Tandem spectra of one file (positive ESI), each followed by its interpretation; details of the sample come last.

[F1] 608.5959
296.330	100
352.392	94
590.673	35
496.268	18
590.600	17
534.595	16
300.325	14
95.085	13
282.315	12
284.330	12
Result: Likely the lipid Cer 39:1;O2 (C39H77NO3, [M+H]+). Estimated probability 0.74. Elutes at 62.6 min.
Peaks: 95.085 = C7H11+; 282.315 = C19H40N+; 284.330 = C19H42N+; 296.330 = C20H42N+; 300.325 = C19H42NO+; 352.392 = C24H50N+; 534.595 = C37H76N+ loss of C2H2O3

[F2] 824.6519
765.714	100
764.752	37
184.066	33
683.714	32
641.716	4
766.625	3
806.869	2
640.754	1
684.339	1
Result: Best ion formula, uncertain: C48H91NO7P+. This scan alone may not settle the call. Some main peaks are unassigned, so the spectrum may be mixed. Elutes at 62.6 min.

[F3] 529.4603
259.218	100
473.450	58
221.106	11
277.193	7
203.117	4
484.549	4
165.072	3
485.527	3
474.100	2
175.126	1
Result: Ion formula C35H61O3+; adduct and structure open. This scan alone may not settle the call. Some main peaks are unassigned, so the spectrum may be mixed. Elutes at 62.7 min.

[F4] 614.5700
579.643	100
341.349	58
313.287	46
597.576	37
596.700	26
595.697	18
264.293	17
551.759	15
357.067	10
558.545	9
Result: Best ion formula, uncertain: C37H76NO5+. This scan alone may not settle the call. Some main peaks are unassigned, so the spectrum may be mixed. Elutes at 62.8 min.

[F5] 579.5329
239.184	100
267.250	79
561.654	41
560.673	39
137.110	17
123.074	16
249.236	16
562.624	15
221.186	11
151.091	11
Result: Ion formula C37H71O4+; adduct and structure open. This scan alone may not settle the call. Elutes at 62.9 min.

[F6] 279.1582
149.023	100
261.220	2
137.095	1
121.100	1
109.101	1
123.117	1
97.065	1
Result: Tentatively Dibutyl phthalate, CCCCOC(=O)c1ccccc1C(=O)OCCCC or a related isomer (C16H22O4, [M+H]+). Class: Benzene and substituted derivatives. Estimated probability 0.52. Elutes at 62.9 min.
Candidates for C16H22O4 [M+H]+, with the chance of each: Dibutyl phthalate, CCCCOC(=O)c1ccccc1C(=O)OCCCC 0.52; Diisobutyl phthalate, CC(C)COC(=O)c1ccccc1C(=O)OCC(C)C 0.07; MEHP, CCCCC(CC)COC(=O)c1ccccc1C(=O)O 0.05; not listed 0.36
Peaks: 149.023 = C8H5O3+

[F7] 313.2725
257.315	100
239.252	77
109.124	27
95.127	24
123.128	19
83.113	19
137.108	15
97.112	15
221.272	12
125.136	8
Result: Ion formula C19H37O3+; adduct and structure open. This scan alone may not settle the call. Some main peaks are unassigned, so the spectrum may be mixed. Elutes at 62.9 min.

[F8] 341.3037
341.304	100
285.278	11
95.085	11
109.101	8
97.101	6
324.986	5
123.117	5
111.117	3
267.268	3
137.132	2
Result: Likely the lipid MG 18:0 (C21H42O4, [M+H-H2O]+). Estimated probability 0.83. Elutes at 62.9 min.
Peaks: 95.085 = C7H11+; 97.101 = C7H13+; 109.101 = C8H13+; 111.117 = C8H15+; 123.117 = C9H15+; 137.132 = C10H17+; 267.268 = C18H35O+ loss of C3H6O2; 285.278 = C18H37O2+ loss of C3H4O; 341.304 = precursor

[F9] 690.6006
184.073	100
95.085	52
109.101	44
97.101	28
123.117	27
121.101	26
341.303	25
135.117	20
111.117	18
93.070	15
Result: Low-mass fragments fit 135.117 C10H15+, 123.117 C9H15+, 121.101 C9H13+, 111.117 C8H15+, 109.101 C8H13+, 97.101 C7H13+, 95.085 C7H11+, 93.070 C7H9+. No formula scored well. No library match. Elutes at 62.9 min.

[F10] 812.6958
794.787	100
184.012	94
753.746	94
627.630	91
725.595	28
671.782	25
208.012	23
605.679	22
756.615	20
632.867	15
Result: Ion formula C48H94NO8+; adduct and structure open. This scan alone may not settle the call. Some main peaks are unassigned, so the spectrum may be mixed. Elutes at 63.0 min.

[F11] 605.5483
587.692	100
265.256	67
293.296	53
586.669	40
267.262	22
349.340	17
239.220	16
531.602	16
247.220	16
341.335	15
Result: Best ion formula, uncertain: C39H73O4+. This scan alone may not settle the call. Elutes at 63.0 min.

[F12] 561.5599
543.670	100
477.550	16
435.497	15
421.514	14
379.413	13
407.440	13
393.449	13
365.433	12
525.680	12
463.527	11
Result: Best ion formula, uncertain: C38H73O2+. This scan alone may not settle the call. Some main peaks are unassigned, so the spectrum may be mixed. Elutes at 63.0 min.

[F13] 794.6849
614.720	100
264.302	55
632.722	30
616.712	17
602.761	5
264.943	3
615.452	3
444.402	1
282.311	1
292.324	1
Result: Ion formula C48H92NO7+; adduct and structure open. This scan alone may not settle the call. Some main peaks are unassigned, so the spectrum may be mixed. Elutes at 63.1 min.

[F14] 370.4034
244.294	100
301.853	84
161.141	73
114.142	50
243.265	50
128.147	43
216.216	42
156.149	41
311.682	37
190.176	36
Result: Best ion formula, uncertain: C24H52NO+. This scan alone may not settle the call. Some main peaks are unassigned, so the spectrum may be mixed. Elutes at 63.1 min.

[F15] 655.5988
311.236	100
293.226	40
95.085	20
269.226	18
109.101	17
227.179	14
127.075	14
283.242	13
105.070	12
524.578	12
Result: Low-mass fragments fit 109.101 C8H13+, 105.070 C8H9+, 95.085 C7H11+. Formula candidates: C44H79O3+ 0.50. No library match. Elutes at 63.1 min.

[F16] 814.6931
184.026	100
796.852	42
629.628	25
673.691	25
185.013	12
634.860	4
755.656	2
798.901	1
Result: Best ion formula, uncertain: C48H94NO8+. What was isolated is the M+2 isotope of that ion. Elutes at 63.1 min.

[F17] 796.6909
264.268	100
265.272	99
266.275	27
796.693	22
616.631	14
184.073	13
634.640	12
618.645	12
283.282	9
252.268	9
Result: Best ion formula, uncertain: C48H92NO7+. What was isolated is the M+2 isotope of that ion. Elutes at 63.1 min.

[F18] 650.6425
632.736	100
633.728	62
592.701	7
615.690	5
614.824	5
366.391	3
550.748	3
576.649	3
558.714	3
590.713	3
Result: Ion formula C42H84NO3+; adduct and structure open. This scan alone may not settle the call. Some main peaks are unassigned, so the spectrum may be mixed. Elutes at 63.3 min.

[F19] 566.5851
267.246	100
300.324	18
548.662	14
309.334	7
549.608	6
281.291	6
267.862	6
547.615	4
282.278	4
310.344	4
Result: Ion formula C37H76NO2+; adduct and structure open. This scan alone may not settle the call. Some main peaks are unassigned, so the spectrum may be mixed. Elutes at 63.4 min.

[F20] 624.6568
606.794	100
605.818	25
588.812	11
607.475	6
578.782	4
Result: Reads as inorganic or metal-containing ion. This scan alone may not settle the call. Estimated probability 0.75. Elutes at 63.5 min.

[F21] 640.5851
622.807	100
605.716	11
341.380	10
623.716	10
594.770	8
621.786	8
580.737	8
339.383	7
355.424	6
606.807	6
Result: Best ion formula, uncertain: C39H78NO5+. Some main peaks are unassigned, so the spectrum may be mixed. Elutes at 63.5 min.

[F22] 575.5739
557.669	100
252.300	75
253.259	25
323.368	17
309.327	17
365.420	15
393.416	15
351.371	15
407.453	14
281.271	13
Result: Ion formula C39H75O2+; adduct and structure open. This ion alone may not settle the call. Some main peaks are unassigned, so the spectrum may be mixed. Elutes at 63.7 min.

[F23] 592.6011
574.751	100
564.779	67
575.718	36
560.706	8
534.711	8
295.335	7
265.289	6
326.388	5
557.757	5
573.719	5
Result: Ion formula C39H78NO2+; adduct and structure open. This scan alone may not settle the call. Some main peaks are unassigned, so the spectrum may be mixed. Elutes at 63.7 min.

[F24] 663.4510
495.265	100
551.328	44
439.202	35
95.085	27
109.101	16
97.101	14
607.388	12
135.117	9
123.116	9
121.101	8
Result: Tentatively Tris(2,4-di-tert-butylphenyl)phosphate, CC(C)(C)c1ccc(OP(=O)(Oc2ccc(C(C)(C)C)cc2C(C)(C)C)Oc2ccc(C(C)(C)C)cc2C(C)(C)C)c(C(C)(C)C)c1 or a related isomer (C42H63O4P, [M+H]+). Estimated probability 0.69. Elutes at 63.7 min.
Candidates for C42H63O4P [M+H]+, with the chance of each: Tris(2,4-di-tert-butylphenyl)phosphate, CC(C)(C)c1ccc(OP(=O)(Oc2ccc(C(C)(C)C)cc2C(C)(C)C)Oc2ccc(C(C)(C)C)cc2C(C)(C)C)c(C(C)(C)C)c1 0.37; tris(3,5-ditert-butylphenyl) phosphate, CC(C)(C)c1cc(OP(=O)(Oc2cc(C(C)(C)C)cc(C(C)(C)C)c2)Oc2cc(C(C)(C)C)cc(C(C)(C)C)c2)cc(C(C)(C)C)c1 0.04; not listed 0.59
Peaks: 95.085 = C7H11+; 97.101 = C7H13+; 109.101 = C8H13+; 121.101 = C9H13+; 123.116 = C9H15+; 135.117 = C10H15+; 439.202 = C26H32O4P+; 495.265 = C30H40O4P+; 551.328 = C34H48O4P+; 607.388 = C38H56O4P+ loss of C4H8

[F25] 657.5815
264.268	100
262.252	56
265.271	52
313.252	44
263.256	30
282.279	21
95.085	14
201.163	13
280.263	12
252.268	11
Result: Low-mass fragments fit 95.085 C7H11+. No formula scored well. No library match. Elutes at 63.8 min.

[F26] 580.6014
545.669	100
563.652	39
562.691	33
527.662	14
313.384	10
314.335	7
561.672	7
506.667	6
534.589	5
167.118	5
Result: Best ion formula, uncertain: C38H78NO2+. Some main peaks are unassigned, so the spectrum may be mixed. Elutes at 63.9 min.

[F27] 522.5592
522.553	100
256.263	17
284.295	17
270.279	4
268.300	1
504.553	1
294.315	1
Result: Formula candidates: C35H72NO+ 0.83. The first would be C35H71NO as [M+H]+. Assuming C35H72NO+: peaks explained: 294.315 C20H40N+, 284.295 C18H38NO+, 270.279 C17H36NO+, 268.300 C18H38N+, 256.263 C16H34NO+. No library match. Elutes at 63.9 min.

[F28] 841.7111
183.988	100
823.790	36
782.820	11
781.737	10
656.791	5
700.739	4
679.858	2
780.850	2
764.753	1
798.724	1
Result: Best ion formula, uncertain: C49H98N2O6P+. This scan alone may not settle the call. Elutes at 64.0 min.

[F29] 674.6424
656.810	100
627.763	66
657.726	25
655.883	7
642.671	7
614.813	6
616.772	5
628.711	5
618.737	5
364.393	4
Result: Ion formula C42H85NNaO3+; adduct and structure open. This ion alone may not settle the call. Elutes at 64.0 min.

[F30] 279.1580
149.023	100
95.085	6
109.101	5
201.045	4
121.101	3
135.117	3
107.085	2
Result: Tentatively Dibutyl phthalate, CCCCOC(=O)c1ccccc1C(=O)OCCCC or a related isomer (C16H22O4, [M+H]+). Class: Benzene and substituted derivatives. Estimated probability 0.52. Elutes at 64.1 min.
Candidates for C16H22O4 [M+H]+, with the chance of each: Dibutyl phthalate, CCCCOC(=O)c1ccccc1C(=O)OCCCC 0.52; Diisobutyl phthalate, CC(C)COC(=O)c1ccccc1C(=O)OCC(C)C 0.07; MEHP, CCCCC(CC)COC(=O)c1ccccc1C(=O)O 0.05; not listed 0.36
Peaks: 95.085 = C7H11+; 109.101 = C8H13+; 149.023 = C8H5O3+

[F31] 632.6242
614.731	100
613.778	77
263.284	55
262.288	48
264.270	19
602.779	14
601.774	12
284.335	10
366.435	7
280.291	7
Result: Best ion formula, uncertain: C42H80NO2+. What was isolated is the M+2 isotope of that ion. Elutes at 64.2 min.

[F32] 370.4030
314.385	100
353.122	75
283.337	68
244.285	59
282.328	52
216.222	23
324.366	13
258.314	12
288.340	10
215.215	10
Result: Ion formula C24H52NO+; adduct and structure open. This scan alone may not settle the call. Elutes at 64.2 min.

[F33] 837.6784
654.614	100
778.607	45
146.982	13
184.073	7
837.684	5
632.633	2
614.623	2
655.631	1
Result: Likely the lipid SM 42:1;O2 (C47H95N2O6P, [M+Na]+). Estimated probability 0.83. Elutes at 64.2 min.
Peaks: 146.982 = C2H5NaO4P+; 778.607 = C44H86NNaO6P+ loss of C3H9N; 837.684 = precursor

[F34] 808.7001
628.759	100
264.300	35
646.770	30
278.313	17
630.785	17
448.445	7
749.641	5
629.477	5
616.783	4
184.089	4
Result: Ion formula C49H94NO7+; adduct and structure open. This scan alone may not settle the call. Some main peaks are unassigned, so the spectrum may be mixed. Elutes at 64.2 min.

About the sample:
Sample origin: Homo sapiens
Acquired on: LTQ Orbitrap Velos
Sample metadata: method: lipidomics LC-MS/MS, HSST3 column, positive mode; treatment: mock infection (control); time: 48 h; material: primary lung fibroblasts
Data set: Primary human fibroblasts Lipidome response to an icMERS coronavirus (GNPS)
